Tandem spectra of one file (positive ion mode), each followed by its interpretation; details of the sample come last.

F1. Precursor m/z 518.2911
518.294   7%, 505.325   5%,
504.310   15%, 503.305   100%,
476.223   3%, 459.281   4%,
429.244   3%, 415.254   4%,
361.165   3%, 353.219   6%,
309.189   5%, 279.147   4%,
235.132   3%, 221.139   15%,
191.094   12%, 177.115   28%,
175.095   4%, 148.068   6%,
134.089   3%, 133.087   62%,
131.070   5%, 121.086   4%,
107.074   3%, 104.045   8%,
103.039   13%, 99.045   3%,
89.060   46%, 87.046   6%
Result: Fragments with one fitting formula: 131.070 C6H11O3+, 103.039 C4H7O3+, 89.060 C4H9O2+. Commonly read as 89.060 (polyethylene glycol unit), though other structures fit. It comes off at 177 s.

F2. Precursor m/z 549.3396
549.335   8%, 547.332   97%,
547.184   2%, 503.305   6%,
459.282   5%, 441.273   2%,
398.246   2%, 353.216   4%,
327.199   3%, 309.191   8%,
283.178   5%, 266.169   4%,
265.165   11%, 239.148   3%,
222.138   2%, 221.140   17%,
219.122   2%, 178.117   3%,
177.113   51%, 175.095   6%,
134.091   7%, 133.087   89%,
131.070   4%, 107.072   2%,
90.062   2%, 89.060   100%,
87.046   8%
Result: Fragments with one fitting formula: 89.060 C4H9O2+. Commonly read as 89.060 (polyethylene glycol unit), though other structures fit. It comes off at 180 s.

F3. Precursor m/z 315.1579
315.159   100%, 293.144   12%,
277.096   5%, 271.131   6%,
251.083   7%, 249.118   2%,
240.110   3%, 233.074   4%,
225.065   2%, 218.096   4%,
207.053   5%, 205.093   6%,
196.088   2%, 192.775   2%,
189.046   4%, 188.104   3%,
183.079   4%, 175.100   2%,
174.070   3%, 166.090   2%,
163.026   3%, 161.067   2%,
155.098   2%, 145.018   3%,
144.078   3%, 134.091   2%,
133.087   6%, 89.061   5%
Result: Tentative composition C19H23O4+. A better scan would help confirm this. It comes off at 183 s.

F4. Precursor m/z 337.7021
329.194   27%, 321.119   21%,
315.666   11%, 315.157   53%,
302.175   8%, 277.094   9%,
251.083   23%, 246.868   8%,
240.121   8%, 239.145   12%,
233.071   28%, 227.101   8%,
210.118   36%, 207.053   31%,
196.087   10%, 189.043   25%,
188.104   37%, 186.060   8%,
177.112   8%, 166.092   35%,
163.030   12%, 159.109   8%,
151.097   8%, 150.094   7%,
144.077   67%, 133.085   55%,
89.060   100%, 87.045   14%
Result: Fragments with one fitting formula: 89.060 C4H9O2+, 87.045 C4H7O2+. Commonly read as 89.060 (polyethylene glycol unit), though other structures fit. It comes off at 186 s.

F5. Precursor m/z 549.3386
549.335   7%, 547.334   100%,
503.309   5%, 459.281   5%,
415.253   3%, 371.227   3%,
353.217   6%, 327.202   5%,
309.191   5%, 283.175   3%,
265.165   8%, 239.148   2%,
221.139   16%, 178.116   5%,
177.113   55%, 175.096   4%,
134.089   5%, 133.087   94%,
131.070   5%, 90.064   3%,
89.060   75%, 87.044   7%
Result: Fragments with one fitting formula: 131.070 C6H11O3+, 89.060 C4H9O2+, 87.044 C4H7O2+. Commonly read as 89.060 (polyethylene glycol unit), though other structures fit. It comes off at 179 s.

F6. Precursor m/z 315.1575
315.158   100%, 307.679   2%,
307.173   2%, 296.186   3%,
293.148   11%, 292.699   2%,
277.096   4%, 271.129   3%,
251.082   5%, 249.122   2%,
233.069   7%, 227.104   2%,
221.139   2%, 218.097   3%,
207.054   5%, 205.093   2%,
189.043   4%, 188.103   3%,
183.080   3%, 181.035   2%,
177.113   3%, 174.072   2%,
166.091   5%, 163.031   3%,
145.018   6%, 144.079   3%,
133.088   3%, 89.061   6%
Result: Tentative composition C19H23O4+. A better scan would help confirm this. It comes off at 183 s.

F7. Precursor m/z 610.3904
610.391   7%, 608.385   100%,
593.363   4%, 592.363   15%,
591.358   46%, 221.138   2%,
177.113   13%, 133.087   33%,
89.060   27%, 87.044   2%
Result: Fragments with one fitting formula: 89.060 C4H9O2+. Commonly read as 89.060 (polyethylene glycol unit), though other structures fit. It comes off at 184 s.

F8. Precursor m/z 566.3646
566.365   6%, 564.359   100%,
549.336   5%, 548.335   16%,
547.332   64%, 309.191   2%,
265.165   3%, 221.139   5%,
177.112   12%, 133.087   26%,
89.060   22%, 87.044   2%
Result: Fragments with one fitting formula: 89.060 C4H9O2+. Commonly read as 89.060 (polyethylene glycol unit), though other structures fit. It comes off at 179 s.

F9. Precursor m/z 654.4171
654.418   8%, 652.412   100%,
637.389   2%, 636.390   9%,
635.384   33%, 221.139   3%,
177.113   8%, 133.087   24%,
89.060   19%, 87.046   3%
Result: Tentatively HO-PEG14-OH, OCCOCCOCCOCCOCCOCCOCCOCCOCCOCCOCCOCCOCCOCCO (C28H58O15, [M+NH4]+). What was isolated is the M+2 isotope of that ion. (p = 0.64). It comes off at 186 s.

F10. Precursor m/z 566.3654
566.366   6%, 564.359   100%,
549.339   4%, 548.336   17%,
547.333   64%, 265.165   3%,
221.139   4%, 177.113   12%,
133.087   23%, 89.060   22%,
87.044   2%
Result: Fragments with one fitting formula: 89.060 C4H9O2+. Commonly read as 89.060 (polyethylene glycol unit), though other structures fit. It comes off at 178 s.

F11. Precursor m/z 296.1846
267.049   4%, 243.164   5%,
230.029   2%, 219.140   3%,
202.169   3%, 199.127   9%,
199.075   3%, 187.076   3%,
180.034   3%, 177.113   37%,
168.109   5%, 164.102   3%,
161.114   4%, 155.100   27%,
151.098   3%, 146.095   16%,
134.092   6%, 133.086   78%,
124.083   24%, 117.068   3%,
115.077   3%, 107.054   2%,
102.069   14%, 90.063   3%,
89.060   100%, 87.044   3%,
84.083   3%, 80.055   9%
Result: Fragments with one fitting formula: 89.060 C4H9O2+. Commonly read as 89.060 (polyethylene glycol unit), though other structures fit. It comes off at 182 s.

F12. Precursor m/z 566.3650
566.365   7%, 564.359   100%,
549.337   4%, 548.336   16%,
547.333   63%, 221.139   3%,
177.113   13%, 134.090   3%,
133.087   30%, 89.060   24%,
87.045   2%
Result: Fragments with one fitting formula: 89.060 C4H9O2+. Commonly read as 89.060 (polyethylene glycol unit), though other structures fit. It comes off at 177 s.

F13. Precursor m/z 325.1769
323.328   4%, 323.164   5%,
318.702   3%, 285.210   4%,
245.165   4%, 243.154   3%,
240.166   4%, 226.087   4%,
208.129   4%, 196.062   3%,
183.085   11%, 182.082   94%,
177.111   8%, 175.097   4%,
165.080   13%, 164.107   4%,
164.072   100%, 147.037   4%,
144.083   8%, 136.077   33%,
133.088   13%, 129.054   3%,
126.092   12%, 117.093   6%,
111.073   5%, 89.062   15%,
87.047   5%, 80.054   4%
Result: Tentative composition C16H25N2O5+. This ion alone may not settle the call. It comes off at 185 s.

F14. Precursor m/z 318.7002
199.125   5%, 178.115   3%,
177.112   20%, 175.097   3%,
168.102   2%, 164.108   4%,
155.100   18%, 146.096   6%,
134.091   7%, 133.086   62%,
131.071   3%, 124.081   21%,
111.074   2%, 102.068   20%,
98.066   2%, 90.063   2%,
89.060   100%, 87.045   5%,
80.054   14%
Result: Fragments with one fitting formula: 89.060 C4H9O2+, 87.045 C4H7O2+. Commonly read as 89.060 (polyethylene glycol unit), though other structures fit. It comes off at 186 s.

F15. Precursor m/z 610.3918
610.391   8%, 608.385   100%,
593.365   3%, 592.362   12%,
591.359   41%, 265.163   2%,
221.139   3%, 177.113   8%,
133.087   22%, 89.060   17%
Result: Fragments with one fitting formula: 89.060 C4H9O2+. Commonly read as 89.060 (polyethylene glycol unit), though other structures fit. It comes off at 182 s.

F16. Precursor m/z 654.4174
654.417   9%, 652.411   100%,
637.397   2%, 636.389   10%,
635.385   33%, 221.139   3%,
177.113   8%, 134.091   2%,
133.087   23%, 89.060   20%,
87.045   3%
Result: Tentatively HO-PEG14-OH, OCCOCCOCCOCCOCCOCCOCCOCCOCCOCCOCCOCCOCCOCCO (C28H58O15, [M+NH4]+). What was isolated is the M+2 isotope of that ion. (p = 0.69). It comes off at 187 s.

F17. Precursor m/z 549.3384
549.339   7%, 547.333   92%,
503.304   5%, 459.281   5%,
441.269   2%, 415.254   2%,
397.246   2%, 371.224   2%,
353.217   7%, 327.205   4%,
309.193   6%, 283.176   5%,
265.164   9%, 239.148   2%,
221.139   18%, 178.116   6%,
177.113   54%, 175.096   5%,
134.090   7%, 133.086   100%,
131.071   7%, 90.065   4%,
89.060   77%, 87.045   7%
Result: Fragments with one fitting formula: 89.060 C4H9O2+, 87.045 C4H7O2+. Commonly read as 89.060 (polyethylene glycol unit), though other structures fit. It comes off at 177 s.

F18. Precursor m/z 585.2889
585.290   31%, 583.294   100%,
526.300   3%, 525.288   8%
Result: Tentative composition C24H50KO13+. This ion alone may not settle the call. Much of the strong signal is not assigned to this ion. It comes off at 179 s.

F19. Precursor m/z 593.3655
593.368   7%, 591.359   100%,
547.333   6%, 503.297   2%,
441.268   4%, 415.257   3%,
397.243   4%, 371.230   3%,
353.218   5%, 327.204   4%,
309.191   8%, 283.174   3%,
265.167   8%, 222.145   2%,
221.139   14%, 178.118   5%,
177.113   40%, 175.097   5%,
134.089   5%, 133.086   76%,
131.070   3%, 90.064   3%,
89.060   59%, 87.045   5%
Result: Fragments with one fitting formula: 89.060 C4H9O2+. Commonly read as 89.060 (polyethylene glycol unit), though other structures fit. It comes off at 184 s.

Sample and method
Sample origin: Homo sapiens
Mass spectrometer: maXis impact HD
Material: stool (fecal swab)
Method: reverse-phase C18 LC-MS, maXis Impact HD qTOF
Extract: 90% ethanol-water
Title: American Gut Phase 1 - Metabolomics
Keywords: human, stool, fecal, metabolome
